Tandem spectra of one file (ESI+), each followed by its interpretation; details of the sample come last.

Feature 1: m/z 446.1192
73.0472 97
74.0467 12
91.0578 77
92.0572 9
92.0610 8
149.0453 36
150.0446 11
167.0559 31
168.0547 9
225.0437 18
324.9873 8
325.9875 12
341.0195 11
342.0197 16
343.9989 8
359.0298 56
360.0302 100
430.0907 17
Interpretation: Likely siloxane background ion. Estimated probability 0.95. Observed at 798 s. Energy setting: 35.

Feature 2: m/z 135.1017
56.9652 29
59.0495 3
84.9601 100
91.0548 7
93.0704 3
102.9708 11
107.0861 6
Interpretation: Ion formula probably C6H15O3+. Much of the strong signal is not assigned to this ion. The spectrum may be mixed. Observed at 799 s. Energy setting: 35.

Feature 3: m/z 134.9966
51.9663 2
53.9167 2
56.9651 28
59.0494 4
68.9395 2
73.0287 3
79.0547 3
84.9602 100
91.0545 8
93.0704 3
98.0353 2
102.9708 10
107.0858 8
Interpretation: Likely inorganic or metal-containing ion. Estimated probability 0.80. The spectrum may be mixed. Observed at 801 s. Energy setting: 35.

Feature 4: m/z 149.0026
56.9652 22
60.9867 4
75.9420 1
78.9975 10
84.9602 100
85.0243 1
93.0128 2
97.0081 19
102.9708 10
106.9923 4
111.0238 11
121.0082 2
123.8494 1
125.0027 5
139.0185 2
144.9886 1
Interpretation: Reads as calcium adduct ion (CaC5H5N2O+). Estimated probability 0.70. Observed at 800 s. Energy setting: 35.

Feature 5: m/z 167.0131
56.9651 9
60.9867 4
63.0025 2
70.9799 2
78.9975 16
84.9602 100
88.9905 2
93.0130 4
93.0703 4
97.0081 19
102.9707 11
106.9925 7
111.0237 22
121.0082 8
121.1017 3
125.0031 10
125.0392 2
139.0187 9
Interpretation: Reads as calcium adduct ion (CaC5H7N2O2+). Estimated probability 0.70. Observed at 802 s. Energy setting: 35.

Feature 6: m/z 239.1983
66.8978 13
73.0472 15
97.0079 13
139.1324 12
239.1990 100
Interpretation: Likely siloxane background ion. This scan alone may not settle the call. Estimated probability 0.93. Observed at 800 s. Energy setting: 35.

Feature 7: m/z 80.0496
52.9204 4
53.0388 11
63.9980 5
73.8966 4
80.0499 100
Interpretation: Composition C5H6N+; not identified further. Observed at 802 s. Energy setting: 35.

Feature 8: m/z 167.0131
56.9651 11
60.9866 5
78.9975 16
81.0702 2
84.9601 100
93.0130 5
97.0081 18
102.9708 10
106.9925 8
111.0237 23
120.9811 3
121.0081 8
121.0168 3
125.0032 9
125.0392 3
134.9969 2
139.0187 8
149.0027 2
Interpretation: Reads as calcium adduct ion (CaC5H7N2O2+). Estimated probability 0.70. Observed at 796 s. Energy setting: 35.

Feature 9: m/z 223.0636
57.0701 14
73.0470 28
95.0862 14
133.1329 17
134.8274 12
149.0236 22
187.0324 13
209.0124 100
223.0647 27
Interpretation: Fragments with one fitting formula: 95.0862 C7H11+, 57.0701 C4H9+. Observed at 796 s. Energy setting: 35.

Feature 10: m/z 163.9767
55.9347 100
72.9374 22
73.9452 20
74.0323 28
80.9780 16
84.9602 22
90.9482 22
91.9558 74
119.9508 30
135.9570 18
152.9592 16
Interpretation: Likely inorganic or metal-containing ion. Estimated probability 0.80. Observed at 800 s. Energy setting: 35.

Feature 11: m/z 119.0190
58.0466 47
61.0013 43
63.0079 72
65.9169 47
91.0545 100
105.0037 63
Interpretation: Reads as magnesium adduct ion (MgC2H7O4+). This scan alone may not settle the call. Estimated probability 0.73. Observed at 797 s. Energy setting: 35.

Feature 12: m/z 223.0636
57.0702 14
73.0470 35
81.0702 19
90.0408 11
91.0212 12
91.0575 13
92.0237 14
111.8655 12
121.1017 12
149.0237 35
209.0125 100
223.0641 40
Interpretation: Neutral losses: C5H8O4 to 91.0212. Fragments with one fitting formula: 81.0702 C6H9+, 57.0702 C4H9+. Observed at 802 s. Energy setting: 35.

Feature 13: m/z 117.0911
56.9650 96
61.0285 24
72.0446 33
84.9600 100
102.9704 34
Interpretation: C6H13O2+; most likely C6H12O2 as [M+H]+. No structure assigned. Much of the strong signal is not assigned to this ion. The spectrum may be mixed. Observed at 797 s. Energy setting: 35.

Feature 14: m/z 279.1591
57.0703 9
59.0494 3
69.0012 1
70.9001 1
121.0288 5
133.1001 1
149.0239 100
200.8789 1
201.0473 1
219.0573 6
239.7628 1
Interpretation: [M+H]+ of C16H22O4; probably Dibutyl phthalate, CCCCOC(=O)c1ccccc1C(=O)OCCCC or a near isomer. Estimated probability 0.82. Observed at 802 s. Energy setting: 35.
Peak formulas, by exact mass: 149.0239 = C8H5O3+; 121.0288 = C7H5O2+; 57.0703 = C4H9+
Possible structures for C16H22O4 [M+H]+ (probability): Dibutyl phthalate, CCCCOC(=O)c1ccccc1C(=O)OCCCC (0.82); Diisobutyl phthalate, CC(C)COC(=O)c1ccccc1C(=O)OCC(C)C (0.06); none of these (0.12)

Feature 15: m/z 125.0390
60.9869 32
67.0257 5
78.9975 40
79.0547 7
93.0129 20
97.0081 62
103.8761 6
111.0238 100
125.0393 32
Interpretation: Reads as aluminium adduct ion (AlC2H10O4+). Estimated probability 0.86. Observed at 800 s. Energy setting: 35.

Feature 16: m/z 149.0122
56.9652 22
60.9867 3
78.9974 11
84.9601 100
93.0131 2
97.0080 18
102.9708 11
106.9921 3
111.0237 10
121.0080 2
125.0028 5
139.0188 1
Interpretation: Reads as calcium adduct ion (CaC3H9O4+). Estimated probability 0.54. The spectrum may be mixed. Observed at 797 s. Energy setting: 35.

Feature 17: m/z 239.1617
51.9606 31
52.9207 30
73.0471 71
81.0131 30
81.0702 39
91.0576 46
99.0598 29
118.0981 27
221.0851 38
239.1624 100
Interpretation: Likely siloxane background ion. This scan alone may not settle the call. Estimated probability 0.93. The spectrum may be mixed. Observed at 799 s. Energy setting: 35.

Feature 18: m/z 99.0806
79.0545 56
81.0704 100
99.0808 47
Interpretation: C6H11O+; most likely C6H10O as [M+H]+. No structure assigned. Estimated probability 0.84. Observed at 799 s. Energy setting: 35.
Peak formulas, by exact mass: 99.0808 = precursor; 81.0704 = C6H9+
Possible structures for C6H10O [M+H]+ (probability): Cyclohexanone, O=C1CCCCC1 (0.12); 4-Hexenal, CC=CCCC=O (0.06); 5-Hexene-2-one, C=CCCC(C)=O (0.03); none of these (0.79)

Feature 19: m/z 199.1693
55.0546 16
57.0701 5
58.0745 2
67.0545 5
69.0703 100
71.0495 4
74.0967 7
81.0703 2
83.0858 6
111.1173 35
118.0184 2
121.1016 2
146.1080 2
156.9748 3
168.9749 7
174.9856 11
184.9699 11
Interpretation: C12H23O2+; most likely C12H22O2 as [M+H]+. No structure assigned. Estimated probability 0.87. Observed at 800 s. Energy setting: 35.
Peak formulas, by exact mass: 111.1173 = C8H15+; 83.0858 = C6H11+; 71.0495 = C4H7O+; 69.0703 = C5H9+; 67.0545 = C5H7+; 57.0701 = C4H9+; 55.0546 = C4H7+

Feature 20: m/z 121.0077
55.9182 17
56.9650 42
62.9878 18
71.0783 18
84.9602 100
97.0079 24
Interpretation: Reads as calcium adduct ion (CaC4H5N2+). Estimated probability 0.76. The spectrum may be mixed. Observed at 801 s. Energy setting: 35.

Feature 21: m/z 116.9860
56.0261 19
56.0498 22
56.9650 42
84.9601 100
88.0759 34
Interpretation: Likely inorganic or metal-containing ion. Estimated probability 0.80. Observed at 800 s. Energy setting: 35.

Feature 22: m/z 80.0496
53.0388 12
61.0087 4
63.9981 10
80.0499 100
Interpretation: Ion formula probably C5H6N+. Observed at 797 s. Energy setting: 35.

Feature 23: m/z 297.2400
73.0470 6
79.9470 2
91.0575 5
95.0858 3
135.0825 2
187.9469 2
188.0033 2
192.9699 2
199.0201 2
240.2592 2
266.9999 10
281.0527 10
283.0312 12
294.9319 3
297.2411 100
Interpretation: Composition C16H34NaO3+; not identified further. This ion alone may not settle the call. Observed at 800 s. Energy setting: 35.

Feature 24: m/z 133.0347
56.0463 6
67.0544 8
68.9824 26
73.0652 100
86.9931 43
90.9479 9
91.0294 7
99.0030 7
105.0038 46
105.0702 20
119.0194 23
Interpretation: Reads as magnesium adduct ion (MgC3H9O4+). Estimated probability 0.97. The spectrum may be mixed. Observed at 796 s. Energy setting: 35.

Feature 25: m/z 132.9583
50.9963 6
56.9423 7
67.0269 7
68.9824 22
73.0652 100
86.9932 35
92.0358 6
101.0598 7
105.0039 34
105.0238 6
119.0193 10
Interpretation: No annotation. The spectrum may be mixed. Observed at 798 s. Energy setting: 35.

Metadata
Source: Vibrio cholerae
Mass spectrometer: Thermo Fusion Orbitrap
Strain: N16961 background
Method: rp pos
Material: bacterial cells
Sample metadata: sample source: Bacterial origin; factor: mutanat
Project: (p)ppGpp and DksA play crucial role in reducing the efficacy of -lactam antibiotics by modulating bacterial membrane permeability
